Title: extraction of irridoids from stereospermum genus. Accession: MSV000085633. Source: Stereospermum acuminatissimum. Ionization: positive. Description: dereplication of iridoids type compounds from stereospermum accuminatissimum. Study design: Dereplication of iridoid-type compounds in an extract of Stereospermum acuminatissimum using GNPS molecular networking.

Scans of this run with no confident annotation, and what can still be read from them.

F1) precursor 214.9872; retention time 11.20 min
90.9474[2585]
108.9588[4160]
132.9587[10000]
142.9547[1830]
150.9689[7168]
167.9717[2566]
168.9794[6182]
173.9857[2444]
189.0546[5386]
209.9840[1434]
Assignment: Likely inorganic or metal-containing ion.

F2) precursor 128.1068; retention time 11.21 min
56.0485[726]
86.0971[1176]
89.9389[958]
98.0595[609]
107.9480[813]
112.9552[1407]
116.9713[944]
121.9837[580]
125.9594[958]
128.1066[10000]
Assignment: C7H14NO+; most likely C7H13NO as [M+H]+. No structure assigned.

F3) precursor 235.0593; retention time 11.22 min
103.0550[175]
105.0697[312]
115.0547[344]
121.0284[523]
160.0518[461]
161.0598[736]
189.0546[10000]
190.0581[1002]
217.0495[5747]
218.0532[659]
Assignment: C12H11O5+; most likely C12H10O5 as [M+H]+. No structure assigned.
Assigned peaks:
- 217.0495: C12H9O4+ (H2O lost)
- 189.0546: C11H9O3+ (CH2O2 lost)
- 161.0598: C10H9O2+ (C2H2O3 lost)
- 121.0284: C7H5O2+
Structure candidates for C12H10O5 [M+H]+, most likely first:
- Cc1cc(=O)c2c(CC(=O)O)cc(O)cc2o1: 12%
- Anhydrobrazilic Acid, COc1ccc2c(=O)c(CC(=O)O)coc2c1: 8%
- 6-acetyl-5,7-dihydroxy-2-methylchromen-4-one, CC(=O)c1c(O)cc2oc(C)cc(=O)c2c1O: 4%
- none of these: 76%

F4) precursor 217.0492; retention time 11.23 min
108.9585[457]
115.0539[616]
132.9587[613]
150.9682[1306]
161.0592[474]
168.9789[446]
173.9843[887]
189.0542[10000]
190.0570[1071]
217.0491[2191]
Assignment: Ion formula probably C12H9O4+. This ion alone may not settle the call.
Assigned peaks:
- 217.0491: C12H9O4+ (precursor)
- 189.0542: C11H9O3+ (CO lost)
- 161.0592: C10H9O2+ (C2O2 lost)
- 115.0539: C9H7+

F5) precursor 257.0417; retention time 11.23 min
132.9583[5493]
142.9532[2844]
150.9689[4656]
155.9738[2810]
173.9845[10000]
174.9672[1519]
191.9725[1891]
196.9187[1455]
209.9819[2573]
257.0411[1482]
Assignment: Ion formula C12H10NaO5+; adduct and structure open. This ion alone may not settle the call. Some main peaks are unassigned, so the spectrum may be mixed.

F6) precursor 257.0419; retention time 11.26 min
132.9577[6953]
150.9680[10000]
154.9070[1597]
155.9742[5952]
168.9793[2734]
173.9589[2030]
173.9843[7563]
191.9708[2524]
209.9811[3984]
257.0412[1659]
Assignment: Ion formula probably C12H10NaO5+. This ion alone may not settle the call. Some main peaks are unassigned, so the spectrum may be mixed.

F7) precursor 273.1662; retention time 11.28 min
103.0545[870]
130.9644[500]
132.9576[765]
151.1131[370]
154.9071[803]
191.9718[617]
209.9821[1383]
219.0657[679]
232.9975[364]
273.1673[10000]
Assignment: Fragments with one fitting formula: 103.0545 C8H7+.

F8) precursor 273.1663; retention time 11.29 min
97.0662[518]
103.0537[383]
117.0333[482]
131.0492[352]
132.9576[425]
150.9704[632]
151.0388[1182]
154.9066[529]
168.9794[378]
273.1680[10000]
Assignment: Fragments with one fitting formula: 103.0537 C8H7+.

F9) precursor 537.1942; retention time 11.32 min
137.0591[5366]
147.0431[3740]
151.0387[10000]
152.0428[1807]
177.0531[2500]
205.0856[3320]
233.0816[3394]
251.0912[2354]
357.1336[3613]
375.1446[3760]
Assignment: Tentatively 1-Hydroxypinoresinol 1-O-glucoside, COc1cc(C2OCC3(OC4OC(CO)C(O)C(O)C4O)C(c4ccc(O)c(OC)c4)OCC23)ccc1O or a related isomer (C26H32O12, [M+H]+).
Assigned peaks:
- 375.1446: C20H23O7+
- 357.1336: C20H21O6+
- 251.0912: C13H15O5+
- 233.0816: C13H13O4+
- 205.0856: C12H13O3+
- 151.0387: C8H7O3+
- 147.0431: C9H7O2+
- 137.0591: C8H9O2+
Structure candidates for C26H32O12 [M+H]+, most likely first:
- 1-Hydroxypinoresinol 1-O-glucoside, COc1cc(C2OCC3(OC4OC(CO)C(O)C(O)C4O)C(c4ccc(O)c(OC)c4)OCC23)ccc1O: 42%
- COc1cc(C2OCC(C(=O)c3ccc(OC4OC(CO)C(O)C(O)C4O)c(OC)c3)C2CO)ccc1O: 8%
- 8-Hydroxypinoresinol 4'-glucoside, COc1cc(C2OCC3C(c4ccc(OC5OC(CO)C(O)C(O)C5O)c(OC)c4)OCC23O)ccc1O: 4%
- none of these: 46%

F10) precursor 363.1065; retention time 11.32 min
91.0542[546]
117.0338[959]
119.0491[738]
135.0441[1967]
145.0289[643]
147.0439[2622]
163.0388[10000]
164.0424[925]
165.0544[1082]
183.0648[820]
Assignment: C18H19O8+; most likely C18H18O8 as [M+H]+. No structure assigned.
Assigned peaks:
- 183.0648: C9H11O4+
- 165.0544: C9H9O3+
- 163.0388: C9H7O3+
- 147.0439: C9H7O2+
- 145.0289: C9H5O2+
- 135.0441: C8H7O2+
- 119.0491: C8H7O+
- 117.0338: C8H5O+
- 91.0542: C7H7+

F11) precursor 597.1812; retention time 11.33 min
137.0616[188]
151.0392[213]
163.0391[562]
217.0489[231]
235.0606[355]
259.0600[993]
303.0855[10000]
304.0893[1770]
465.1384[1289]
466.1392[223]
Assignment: C27H33O15+; most likely C27H32O15 as [M+H]+. No structure assigned.
Assigned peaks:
- 465.1384: C22H25O11+
- 303.0855: C16H15O6+
- 259.0600: C14H11O5+
- 163.0391: C9H7O3+

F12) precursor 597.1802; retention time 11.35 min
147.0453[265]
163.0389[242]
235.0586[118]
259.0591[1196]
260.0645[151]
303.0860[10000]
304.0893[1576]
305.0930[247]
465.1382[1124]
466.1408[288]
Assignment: C27H33O15+; most likely C27H32O15 as [M+H]+. No structure assigned.
Assigned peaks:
- 465.1382: C22H25O11+
- 303.0860: C16H15O6+

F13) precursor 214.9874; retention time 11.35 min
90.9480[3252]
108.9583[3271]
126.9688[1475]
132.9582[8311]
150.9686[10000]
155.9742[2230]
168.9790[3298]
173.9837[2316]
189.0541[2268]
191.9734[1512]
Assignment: Likely inorganic or metal-containing ion.

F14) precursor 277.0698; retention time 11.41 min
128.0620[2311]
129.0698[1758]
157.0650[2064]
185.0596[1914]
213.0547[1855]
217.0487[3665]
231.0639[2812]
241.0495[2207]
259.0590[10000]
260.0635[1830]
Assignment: C14H13O6+; most likely C14H12O6 as [M+H]+. No structure assigned.
Assigned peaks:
- 241.0495: C14H9O4+ (2 H2O lost)
- 217.0487: C12H9O4+ (C2H4O2 lost)
- 213.0547: C13H9O3+ (CH2O2 + H2O lost)
- 185.0596: C12H9O2+ (C2H4O4 lost)
- 157.0650: C11H9O+
- 129.0698: C10H9+
- 128.0620: C10H8+•

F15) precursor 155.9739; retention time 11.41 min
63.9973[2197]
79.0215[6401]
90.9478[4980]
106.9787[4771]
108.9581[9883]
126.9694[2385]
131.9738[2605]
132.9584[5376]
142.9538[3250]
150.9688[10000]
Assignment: Likely inorganic or metal-containing ion.
